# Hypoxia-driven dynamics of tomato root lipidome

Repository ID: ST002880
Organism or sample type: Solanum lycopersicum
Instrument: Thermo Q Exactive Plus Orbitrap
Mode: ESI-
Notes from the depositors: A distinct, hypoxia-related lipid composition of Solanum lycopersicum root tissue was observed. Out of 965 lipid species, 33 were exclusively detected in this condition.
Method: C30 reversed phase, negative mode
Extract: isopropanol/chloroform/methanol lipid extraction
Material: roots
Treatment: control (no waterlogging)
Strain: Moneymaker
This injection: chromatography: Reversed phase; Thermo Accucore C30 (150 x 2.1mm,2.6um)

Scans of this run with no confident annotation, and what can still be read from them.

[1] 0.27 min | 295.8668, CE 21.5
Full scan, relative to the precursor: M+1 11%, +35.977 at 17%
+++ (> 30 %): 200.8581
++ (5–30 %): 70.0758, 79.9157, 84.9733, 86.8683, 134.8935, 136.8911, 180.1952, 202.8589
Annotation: Likely inorganic or metal-containing ion.

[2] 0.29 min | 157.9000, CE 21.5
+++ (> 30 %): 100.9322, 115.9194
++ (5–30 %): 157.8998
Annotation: Likely inorganic or metal-containing ion.

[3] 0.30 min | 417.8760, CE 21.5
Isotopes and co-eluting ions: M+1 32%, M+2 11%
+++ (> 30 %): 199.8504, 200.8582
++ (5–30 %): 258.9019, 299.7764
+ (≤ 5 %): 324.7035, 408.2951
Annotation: Likely inorganic or metal-containing ion.

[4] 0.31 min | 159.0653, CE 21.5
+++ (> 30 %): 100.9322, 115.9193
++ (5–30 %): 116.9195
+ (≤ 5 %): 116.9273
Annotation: Likely inorganic or metal-containing ion. The spectrum may be mixed.

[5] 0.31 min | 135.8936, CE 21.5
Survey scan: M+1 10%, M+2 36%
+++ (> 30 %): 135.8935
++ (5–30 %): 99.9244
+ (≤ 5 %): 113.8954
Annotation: Likely inorganic or metal-containing ion. A better scan would help confirm this.

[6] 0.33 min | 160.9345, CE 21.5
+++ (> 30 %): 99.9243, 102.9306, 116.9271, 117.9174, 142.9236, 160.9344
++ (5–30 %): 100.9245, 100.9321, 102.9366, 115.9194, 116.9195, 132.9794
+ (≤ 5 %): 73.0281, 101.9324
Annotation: Likely inorganic or metal-containing ion. The spectrum may be mixed.

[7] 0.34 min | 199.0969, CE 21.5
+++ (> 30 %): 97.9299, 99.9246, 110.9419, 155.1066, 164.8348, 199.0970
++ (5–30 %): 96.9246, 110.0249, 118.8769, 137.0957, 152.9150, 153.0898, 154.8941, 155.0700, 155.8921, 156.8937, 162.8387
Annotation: Best ion formula, uncertain: C10H15O4-. A better scan would help confirm this. The spectrum may be mixed.

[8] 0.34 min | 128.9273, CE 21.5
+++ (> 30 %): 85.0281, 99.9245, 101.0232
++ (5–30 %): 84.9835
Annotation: Likely inorganic or metal-containing ion. A better scan would help confirm this. The spectrum may be mixed.

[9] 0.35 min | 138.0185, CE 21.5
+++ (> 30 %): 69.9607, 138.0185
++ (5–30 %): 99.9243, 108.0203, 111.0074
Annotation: Likely inorganic or metal-containing ion.

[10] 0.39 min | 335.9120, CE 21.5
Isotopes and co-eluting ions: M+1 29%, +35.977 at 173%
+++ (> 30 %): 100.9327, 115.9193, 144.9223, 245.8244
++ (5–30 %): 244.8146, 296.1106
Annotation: Likely inorganic or metal-containing ion.

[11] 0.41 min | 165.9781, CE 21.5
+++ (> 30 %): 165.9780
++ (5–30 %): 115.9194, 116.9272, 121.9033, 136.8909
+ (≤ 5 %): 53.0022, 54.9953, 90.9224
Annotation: Likely inorganic or metal-containing ion.

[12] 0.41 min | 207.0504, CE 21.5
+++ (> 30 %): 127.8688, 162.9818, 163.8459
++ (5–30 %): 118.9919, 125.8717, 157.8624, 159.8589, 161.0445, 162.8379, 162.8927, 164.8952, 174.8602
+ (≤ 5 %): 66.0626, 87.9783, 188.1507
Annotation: Likely inorganic or metal-containing ion. The spectrum may be mixed.

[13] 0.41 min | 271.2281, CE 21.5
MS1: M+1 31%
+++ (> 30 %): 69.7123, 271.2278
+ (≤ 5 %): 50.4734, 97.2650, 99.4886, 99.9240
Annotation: Best ion formula, uncertain: C16H31O3-. A better scan would help confirm this.

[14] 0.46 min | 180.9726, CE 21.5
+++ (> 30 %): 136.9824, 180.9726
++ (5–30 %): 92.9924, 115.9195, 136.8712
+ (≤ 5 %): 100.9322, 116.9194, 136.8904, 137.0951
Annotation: Likely inorganic or metal-containing ion.

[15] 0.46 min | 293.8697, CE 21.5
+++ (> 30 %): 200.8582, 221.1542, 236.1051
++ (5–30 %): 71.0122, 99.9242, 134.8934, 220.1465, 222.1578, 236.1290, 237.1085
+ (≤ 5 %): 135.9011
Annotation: Likely inorganic or metal-containing ion. The spectrum may be mixed.

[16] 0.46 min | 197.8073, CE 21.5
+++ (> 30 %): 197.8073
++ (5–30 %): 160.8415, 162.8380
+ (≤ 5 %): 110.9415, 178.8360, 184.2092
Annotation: Likely inorganic or metal-containing ion. A better scan would help confirm this. The spectrum may be mixed.

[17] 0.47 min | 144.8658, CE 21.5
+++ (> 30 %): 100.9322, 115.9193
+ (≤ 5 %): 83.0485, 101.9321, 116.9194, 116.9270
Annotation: Likely inorganic or metal-containing ion. The spectrum may be mixed.

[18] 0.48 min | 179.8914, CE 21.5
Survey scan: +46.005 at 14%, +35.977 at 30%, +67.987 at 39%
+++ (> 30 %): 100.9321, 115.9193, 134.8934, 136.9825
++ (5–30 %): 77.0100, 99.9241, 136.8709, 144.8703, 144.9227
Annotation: Likely inorganic or metal-containing ion.

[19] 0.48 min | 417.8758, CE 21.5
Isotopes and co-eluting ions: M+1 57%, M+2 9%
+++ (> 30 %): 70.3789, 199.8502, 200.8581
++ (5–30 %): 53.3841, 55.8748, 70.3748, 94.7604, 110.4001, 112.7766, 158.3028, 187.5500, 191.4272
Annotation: Likely inorganic or metal-containing ion.
